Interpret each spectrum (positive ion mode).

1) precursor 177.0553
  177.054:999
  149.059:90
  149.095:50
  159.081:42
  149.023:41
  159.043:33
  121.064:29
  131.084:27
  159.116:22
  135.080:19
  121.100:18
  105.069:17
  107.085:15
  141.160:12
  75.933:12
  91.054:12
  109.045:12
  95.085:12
Mass differences fit CO to 149.059, C2H4 to 149.023. Low-mass fragments fit 121.064 C8H9O+, 105.069 C8H9+, 95.085 C7H11+, 91.054 C7H7+. Elutes at 0.5 min.

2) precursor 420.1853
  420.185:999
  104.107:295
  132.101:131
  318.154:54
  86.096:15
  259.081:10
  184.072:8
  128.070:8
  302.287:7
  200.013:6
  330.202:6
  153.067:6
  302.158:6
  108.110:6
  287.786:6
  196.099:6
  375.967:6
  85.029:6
Tentative formulas, best first: C18H30NO10+ (65% of fragment height). Low-mass fragments fit 132.101 C6H14NO2+, 104.107 C5H14NO+, 86.096 C5H12N+. Possible markers: 104.107 (choline). Elutes at 0.6 min.

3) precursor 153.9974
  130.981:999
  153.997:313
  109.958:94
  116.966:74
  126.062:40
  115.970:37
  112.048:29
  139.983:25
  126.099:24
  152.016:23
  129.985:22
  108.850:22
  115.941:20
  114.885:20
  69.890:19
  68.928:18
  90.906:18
Likely inorganic or metal-containing ion. Estimated probability 0.80. Elutes at 0.7 min.

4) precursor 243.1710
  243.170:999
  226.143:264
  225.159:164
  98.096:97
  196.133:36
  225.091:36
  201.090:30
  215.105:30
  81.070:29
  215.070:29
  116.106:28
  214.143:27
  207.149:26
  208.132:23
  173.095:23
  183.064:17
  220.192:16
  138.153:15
Low-mass fragments fit 116.106 C6H14NO+, 98.096 C6H12N+, 81.070 C6H9+. Elutes at 1.1 min.

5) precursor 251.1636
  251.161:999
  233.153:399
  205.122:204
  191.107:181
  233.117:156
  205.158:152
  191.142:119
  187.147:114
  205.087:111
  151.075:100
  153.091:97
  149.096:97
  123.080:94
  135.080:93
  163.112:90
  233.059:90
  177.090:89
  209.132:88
Mass differences fit H2O to 233.153, CH2O2 to 205.158, C2H6O to 205.122, C2H4O2 to 191.142. Low-mass fragments fit 135.080 C9H11O+, 123.080 C8H11O+. Elutes at 1.2 min.

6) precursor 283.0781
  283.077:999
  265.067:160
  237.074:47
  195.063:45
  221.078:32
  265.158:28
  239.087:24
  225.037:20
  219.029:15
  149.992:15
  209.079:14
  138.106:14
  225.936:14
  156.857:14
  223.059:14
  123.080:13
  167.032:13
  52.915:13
Ion formula C11H16NaO7+; adduct and structure open. A better scan would help confirm this. Estimated probability 0.91. Elutes at 1.8 min.
Peak formulas, by exact mass: 123.080: C8H11O+; 167.032: C8H7O4+; 209.079: C11H13O4+; 221.078: C10H14NaO4+; 223.059: C11H11O5+; 265.067: C11H14NaO6+; 283.077: precursor

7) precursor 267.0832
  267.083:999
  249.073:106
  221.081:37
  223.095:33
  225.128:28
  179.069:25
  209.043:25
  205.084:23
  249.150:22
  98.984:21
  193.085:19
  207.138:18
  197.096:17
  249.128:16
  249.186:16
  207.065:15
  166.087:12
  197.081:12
Tentative composition C11H16NaO6+. Elutes at 2.1 min.

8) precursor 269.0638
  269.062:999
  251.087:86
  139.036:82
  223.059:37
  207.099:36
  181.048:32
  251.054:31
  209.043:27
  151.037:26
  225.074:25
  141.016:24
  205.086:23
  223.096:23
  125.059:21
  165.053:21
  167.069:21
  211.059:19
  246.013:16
Mass differences fit H2O to 251.054, CO2 to 225.074, CH2O2 to 223.059, C2H4O2 to 209.043. Low-mass fragments fit 125.059 C7H9O2+. Elutes at 2.3 min.

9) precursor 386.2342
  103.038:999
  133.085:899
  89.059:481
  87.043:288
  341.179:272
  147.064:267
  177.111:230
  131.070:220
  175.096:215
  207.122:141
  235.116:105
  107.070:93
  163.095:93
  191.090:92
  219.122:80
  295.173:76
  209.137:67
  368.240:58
Tentative formulas, best first: C20H36NO4S+ (68% of fragment height). If right, neutral C20H35NO4S, [M+H]+. If C20H36NO4S+: assigned ions: 175.096 C8H15O4+, 163.095 C7H15O4+, 147.064 C6H11O4+, 131.070 C6H11O3+, 107.070 C4H11O3+, 103.038 C4H7O3+, 87.043 C4H7O2+. Elutes at 3.0 min.

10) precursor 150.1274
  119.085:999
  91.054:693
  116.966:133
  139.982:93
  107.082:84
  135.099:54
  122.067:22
Tentative formulas, best first: C10H16N+ (58% of fragment height). Mass differences fit CH5N to 119.085, C3H9N to 91.054. Low-mass fragments fit 119.085 C9H11+, 91.054 C7H7+. Possible markers: 91.054 (benzyl or tropylium). Elutes at 3.1 min.

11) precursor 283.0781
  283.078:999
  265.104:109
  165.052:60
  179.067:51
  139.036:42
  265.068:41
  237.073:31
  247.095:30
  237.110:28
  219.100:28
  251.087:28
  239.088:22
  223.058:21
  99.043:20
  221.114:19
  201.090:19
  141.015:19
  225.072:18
C11H16NaO7+; most likely C11H16O7 as [M+Na]+. No structure assigned. Estimated probability 0.86. Elutes at 3.1 min.
Peak formulas, by exact mass: 99.043: C5H7O2+; 139.036: C5H8NaO3+; 141.015: C4H6NaO4+; 165.052: C7H10NaO3+; 179.067: C8H12NaO3+; 225.072: C9H14NaO5+; 239.088: C10H16NaO5+; 265.068: C11H14NaO6+; 283.078: precursor

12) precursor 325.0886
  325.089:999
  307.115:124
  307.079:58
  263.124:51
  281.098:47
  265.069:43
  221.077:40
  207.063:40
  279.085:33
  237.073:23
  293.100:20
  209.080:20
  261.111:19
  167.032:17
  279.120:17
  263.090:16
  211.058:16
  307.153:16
Mass differences fit CO2 to 281.098. Elutes at 3.1 min.

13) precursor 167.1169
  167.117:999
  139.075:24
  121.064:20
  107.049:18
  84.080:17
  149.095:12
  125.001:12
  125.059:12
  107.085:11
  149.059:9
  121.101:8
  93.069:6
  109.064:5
C9H15N2O+; most likely C9H14N2O as [M+H]+. No structure assigned. Elutes at 3.2 min.

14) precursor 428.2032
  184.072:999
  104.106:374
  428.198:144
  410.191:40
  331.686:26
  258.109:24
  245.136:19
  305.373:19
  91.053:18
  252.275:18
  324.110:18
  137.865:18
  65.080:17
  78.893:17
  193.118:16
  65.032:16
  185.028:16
Likely the lipid LPC 9:1;O2 (C17H34NO9P, [M+H]+). Estimated probability 0.74. Elutes at 3.5 min.
Peak formulas, by exact mass: 104.106: C5H14NO+; 184.072: C5H15NO4P+; 428.198: precursor

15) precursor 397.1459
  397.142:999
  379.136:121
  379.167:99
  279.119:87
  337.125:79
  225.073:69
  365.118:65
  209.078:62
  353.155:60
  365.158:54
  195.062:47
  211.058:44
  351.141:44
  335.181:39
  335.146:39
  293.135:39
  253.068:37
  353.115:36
Mass differences fit H2O to 379.136, CO2 to 353.155, CH2O2 to 351.141, C2H4O2 to 337.125. Elutes at 4.4 min.

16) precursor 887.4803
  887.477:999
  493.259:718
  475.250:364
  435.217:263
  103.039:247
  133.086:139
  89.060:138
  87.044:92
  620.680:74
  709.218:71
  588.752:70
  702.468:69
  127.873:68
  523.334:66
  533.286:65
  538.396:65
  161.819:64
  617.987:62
Low-mass fragments fit 103.039 C4H7O3+, 87.044 C4H7O2+. Elutes at 4.9 min.

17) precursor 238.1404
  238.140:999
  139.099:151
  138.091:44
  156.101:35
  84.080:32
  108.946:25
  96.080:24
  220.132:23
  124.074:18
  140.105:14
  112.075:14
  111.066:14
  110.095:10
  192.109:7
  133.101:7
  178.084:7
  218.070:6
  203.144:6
C11H21NNaO3+; most likely C11H21NO3 as [M+Na]+. No structure assigned. This ion alone may not settle the call. Estimated probability 0.76. Elutes at 5.0 min.
Peak formulas, by exact mass: 84.080: C5H10N+; 96.080: C6H10N+; 110.095: C7H12N+; 112.075: C6H10NO+; 124.074: C7H10NO+; 133.101: C10H13+; 138.091: C8H12NO+; 140.105: C8H14NO+; 156.101: C8H14NO2+; 238.140: precursor

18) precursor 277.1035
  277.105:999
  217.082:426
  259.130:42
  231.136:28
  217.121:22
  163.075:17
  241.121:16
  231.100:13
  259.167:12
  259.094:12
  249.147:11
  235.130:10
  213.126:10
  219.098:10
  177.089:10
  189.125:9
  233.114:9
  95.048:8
Mass differences fit C2H4O2 to 217.082. Elutes at 5.1 min.

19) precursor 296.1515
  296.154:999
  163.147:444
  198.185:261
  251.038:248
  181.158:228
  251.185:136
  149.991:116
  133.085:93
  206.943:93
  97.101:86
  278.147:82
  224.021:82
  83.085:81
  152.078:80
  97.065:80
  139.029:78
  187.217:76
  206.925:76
Low-mass fragments fit 163.147 C12H19+, 133.085 C6H13O3+, 97.101 C7H13+, 97.065 C6H9O+, 83.085 C6H11+. Possible markers: 133.085 (polyethylene glycol unit). Elutes at 5.1 min.

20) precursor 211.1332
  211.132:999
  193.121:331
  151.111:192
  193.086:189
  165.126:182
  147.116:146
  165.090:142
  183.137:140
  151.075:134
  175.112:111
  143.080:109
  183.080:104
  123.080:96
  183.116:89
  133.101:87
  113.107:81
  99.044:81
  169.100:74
Mass differences fit CO to 183.137, 2 H2O to 175.112, C2H6O to 165.090. Low-mass fragments fit 169.100 C13H13+, 165.126 C11H17O+, 165.090 C10H13O2+, 151.111 C10H15O+, 147.116 C11H15+, 133.101 C10H13+, 123.080 C8H11O+, 99.044 C5H7O2+. Elutes at 5.1 min.

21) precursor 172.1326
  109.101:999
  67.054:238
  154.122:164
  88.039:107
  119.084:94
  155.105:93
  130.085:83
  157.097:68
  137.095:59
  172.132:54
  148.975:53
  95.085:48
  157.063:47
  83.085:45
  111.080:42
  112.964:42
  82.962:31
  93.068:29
C9H18NO2+; most likely C9H14O2 as [M+NH4]+. No structure assigned. Estimated probability 0.78. Elutes at 5.1 min.
Peak formulas, by exact mass: 67.054: C5H7+; 83.085: C6H11+; 95.085: C7H11+; 109.101: C8H13+; 111.080: C7H11O+; 119.084: C9H11+; 137.095: C9H13O+; 154.122: C9H16NO+; 155.105: C9H15O2+; 172.132: precursor

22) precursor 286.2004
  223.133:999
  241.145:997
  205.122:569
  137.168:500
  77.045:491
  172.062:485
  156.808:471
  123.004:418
Tentative composition C15H28NO4+. Elutes at 5.2 min.

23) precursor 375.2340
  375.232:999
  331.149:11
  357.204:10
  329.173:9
Ion formula C17H36NaO7+; adduct and structure open. This ion alone may not settle the call. Elutes at 5.2 min.

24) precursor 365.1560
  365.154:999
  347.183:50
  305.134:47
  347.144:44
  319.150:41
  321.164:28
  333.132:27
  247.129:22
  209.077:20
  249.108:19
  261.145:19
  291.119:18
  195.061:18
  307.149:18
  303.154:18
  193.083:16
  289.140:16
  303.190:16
C17H26NaO7+; most likely C17H26O7 as [M+Na]+. No structure assigned. Estimated probability 0.77. Elutes at 5.3 min.
Peak formulas, by exact mass: 193.083: C9H14NaO3+; 209.077: C9H14NaO4+; 247.129: C13H20NaO3+; 249.108: C12H18NaO4+; 261.145: C14H22NaO3+; 289.140: C15H22NaO4+; 291.119: C14H20NaO5+; 305.134: C15H22NaO5+; 319.150: C16H24NaO5+; 347.144: C17H24NaO6+; 365.154: precursor

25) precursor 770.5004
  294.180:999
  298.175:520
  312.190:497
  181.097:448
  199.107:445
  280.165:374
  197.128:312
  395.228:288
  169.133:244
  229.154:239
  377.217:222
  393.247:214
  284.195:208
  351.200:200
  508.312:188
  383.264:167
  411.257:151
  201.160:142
Low-mass fragments fit 169.133 C9H17N2O+. Elutes at 5.5 min.

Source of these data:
Source given for the study: environmental samples
Mass spectrometer: LTQ Orbitrap Elite
Material: sea spray aerosol on filter
Study: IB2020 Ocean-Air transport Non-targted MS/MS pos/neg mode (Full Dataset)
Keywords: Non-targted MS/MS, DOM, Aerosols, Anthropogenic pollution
